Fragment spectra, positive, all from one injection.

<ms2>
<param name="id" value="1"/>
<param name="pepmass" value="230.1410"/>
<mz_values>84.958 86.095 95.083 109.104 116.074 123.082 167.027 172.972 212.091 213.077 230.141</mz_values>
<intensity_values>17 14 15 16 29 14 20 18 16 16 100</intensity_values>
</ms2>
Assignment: Ion formula probably C11H20NO4+. A better scan would help confirm this. It comes off at 1.7 min.

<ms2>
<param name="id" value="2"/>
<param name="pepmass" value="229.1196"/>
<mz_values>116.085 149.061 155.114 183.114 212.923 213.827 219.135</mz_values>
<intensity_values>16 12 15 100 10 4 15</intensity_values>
<assignment>"" "C9H9O2+ (loss of CH8N2O2)" "" "C9H15N2O2+ (loss of CH2O2)" "" "" ""</assignment>
</ms2>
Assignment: Likely formula C10H16N2O4 ([M+H]+, ion C10H17N2O4+). A better scan would help confirm this. (p = 0.87). It comes off at 1.5 min.

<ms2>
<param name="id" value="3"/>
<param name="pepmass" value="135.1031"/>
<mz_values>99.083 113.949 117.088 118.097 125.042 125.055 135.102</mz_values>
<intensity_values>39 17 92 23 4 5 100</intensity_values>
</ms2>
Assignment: Ion formula probably C6H15O3+. A better scan would help confirm this. It comes off at 0.9 min.

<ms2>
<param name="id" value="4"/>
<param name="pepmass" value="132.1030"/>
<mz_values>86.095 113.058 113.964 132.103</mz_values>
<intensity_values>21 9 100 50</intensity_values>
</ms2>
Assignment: Ion formula probably C6H14NO2+. It comes off at 1.7 min.

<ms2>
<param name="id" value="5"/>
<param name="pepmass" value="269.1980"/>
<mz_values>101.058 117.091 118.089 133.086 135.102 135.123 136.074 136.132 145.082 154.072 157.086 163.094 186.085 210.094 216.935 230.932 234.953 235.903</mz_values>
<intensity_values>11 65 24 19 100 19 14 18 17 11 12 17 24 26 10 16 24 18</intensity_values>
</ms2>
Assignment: The ion is C12H29O6+. A better scan would help confirm this. It comes off at 1.0 min.

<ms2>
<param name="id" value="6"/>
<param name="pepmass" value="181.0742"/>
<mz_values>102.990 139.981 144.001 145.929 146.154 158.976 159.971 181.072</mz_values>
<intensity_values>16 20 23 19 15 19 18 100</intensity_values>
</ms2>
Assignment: Ion formula probably C7H9N4O2+. A better scan would help confirm this. It comes off at 1.6 min.

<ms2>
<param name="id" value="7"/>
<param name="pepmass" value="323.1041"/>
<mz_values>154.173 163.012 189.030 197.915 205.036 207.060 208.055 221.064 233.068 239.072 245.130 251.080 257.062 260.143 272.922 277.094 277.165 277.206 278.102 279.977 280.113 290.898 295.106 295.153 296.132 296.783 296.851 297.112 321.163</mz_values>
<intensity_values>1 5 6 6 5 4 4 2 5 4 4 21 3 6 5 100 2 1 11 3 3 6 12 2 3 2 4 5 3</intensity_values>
<assignment>"" "" "C9H5N2O3+ (loss of C9H10O)" "" "" "" "" "" "" "C15H11O3+ (loss of C3H4N2O)" "" "C15H11N2O2+ (loss of C3H4O2)" "" "" "" "C17H13N2O2+ (loss of CH2O2)" "" "" "" "" "" "" "C17H15N2O3+ (loss of CO)" "" "" "" "" "" ""</assignment>
</ms2>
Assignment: Ion formula probably C18H15N2O4+. A better scan would help confirm this. (p = 0.72). It comes off at 1.4 min.
Structure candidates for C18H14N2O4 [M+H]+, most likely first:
0.12 CC(C(=O)O)N1C(=O)c2ccccc2N2C(=O)c3ccccc3C21 (in silico)
0.88 none of these

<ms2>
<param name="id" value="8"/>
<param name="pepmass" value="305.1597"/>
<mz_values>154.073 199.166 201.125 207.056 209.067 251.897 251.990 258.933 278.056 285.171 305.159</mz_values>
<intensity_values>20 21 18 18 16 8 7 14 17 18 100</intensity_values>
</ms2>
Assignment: Ion formula probably C12H26NaO7+. This ion alone may not settle the call. It comes off at 1.2 min.

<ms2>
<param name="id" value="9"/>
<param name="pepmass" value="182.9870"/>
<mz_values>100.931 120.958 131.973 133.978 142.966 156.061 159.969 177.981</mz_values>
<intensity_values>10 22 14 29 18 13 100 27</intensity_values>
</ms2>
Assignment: Ion formula probably C9H4NaOS+. A better scan would help confirm this. Some main peaks are unassigned, so the spectrum may be mixed. It comes off at 1.3 min.

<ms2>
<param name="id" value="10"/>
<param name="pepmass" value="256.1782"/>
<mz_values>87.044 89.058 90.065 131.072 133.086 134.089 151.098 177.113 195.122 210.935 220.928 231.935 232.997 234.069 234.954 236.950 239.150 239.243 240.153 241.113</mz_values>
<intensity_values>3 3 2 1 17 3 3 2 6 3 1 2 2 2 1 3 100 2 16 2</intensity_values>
<assignment>"" "" "" "" "C6H13O3+ (piece *CCOCCOCCO)" "" "" "" "C8H19O5+ (piece *OCCOCCOCCOCCO)" "" "" "" "" "" "" "" "C10H23O6+ (loss of NH3)" "" "" ""</assignment>
</ms2>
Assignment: [M+NH4]+ of C10H22O6, probably pentaethylene glycol, OCCOCCOCCOCCOCCO. (p = 0.90). It comes off at 1.4 min.
Structure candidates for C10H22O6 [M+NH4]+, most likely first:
0.90 pentaethylene glycol, OCCOCCOCCOCCOCCO
0.10 none of these

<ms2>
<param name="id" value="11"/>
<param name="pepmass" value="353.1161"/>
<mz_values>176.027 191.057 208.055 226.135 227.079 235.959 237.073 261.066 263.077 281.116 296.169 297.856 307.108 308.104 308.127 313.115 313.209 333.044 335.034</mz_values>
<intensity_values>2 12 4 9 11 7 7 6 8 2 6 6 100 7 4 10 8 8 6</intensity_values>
<assignment>"" "" "" "" "" "" "" "C16H9N2O2+ (loss of C3H8O3)" "" "" "" "" "C18H15N2O3+ (loss of CH2O2)" "" "" "" "" "" ""</assignment>
</ms2>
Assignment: Ion formula probably C19H17N2O5+. A better scan would help confirm this. (p = 0.74). It comes off at 1.5 min.

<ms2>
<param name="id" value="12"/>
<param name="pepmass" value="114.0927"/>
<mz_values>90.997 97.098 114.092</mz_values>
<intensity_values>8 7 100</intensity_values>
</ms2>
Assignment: The ion is C6H12NO+. A better scan would help confirm this. It comes off at 1.4 min.

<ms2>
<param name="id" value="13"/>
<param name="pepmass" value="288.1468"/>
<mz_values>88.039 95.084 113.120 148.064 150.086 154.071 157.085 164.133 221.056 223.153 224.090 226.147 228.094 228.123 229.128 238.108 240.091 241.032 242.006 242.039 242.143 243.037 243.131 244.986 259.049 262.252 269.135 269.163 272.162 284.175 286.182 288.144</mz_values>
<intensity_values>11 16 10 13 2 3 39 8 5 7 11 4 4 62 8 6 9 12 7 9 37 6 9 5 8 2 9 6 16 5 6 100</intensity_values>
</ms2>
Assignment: Losses from the precursor: CH2O2 to 242.143. Low-mass fragments fit 88.039 C3H6NO2+. Formula: undetermined. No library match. It comes off at 0.9 min.

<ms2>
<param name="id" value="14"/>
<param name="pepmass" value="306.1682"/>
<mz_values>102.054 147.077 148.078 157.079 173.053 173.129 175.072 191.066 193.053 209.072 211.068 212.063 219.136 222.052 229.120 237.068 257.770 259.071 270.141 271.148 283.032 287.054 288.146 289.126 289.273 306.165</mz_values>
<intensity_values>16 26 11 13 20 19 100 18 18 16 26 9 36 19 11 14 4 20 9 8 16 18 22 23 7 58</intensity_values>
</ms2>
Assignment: The ion is C12H24N3O6+. A better scan would help confirm this. It comes off at 0.9 min.

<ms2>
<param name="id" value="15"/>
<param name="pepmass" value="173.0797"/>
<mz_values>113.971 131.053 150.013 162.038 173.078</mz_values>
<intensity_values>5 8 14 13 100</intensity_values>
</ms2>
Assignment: Ion formula probably C6H14NaO4+. This ion alone may not settle the call. It comes off at 1.8 min.

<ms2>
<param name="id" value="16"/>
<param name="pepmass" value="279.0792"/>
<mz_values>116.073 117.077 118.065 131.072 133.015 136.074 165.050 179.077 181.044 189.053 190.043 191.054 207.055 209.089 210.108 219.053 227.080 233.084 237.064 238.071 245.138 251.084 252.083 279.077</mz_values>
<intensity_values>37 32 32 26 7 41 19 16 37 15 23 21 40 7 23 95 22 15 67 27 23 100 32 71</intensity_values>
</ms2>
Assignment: Ion formula probably C16H11N2O3+. A better scan would help confirm this. It comes off at 1.0 min.

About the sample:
Source: Homo sapiens
MS platform: maXis
Sample: method: C18 reverse phase, ESI positive, maXis; clinical group: healthy; extract: ethanol-water 1:1; material: facial skin swab
Data set: Shiseido skin samples
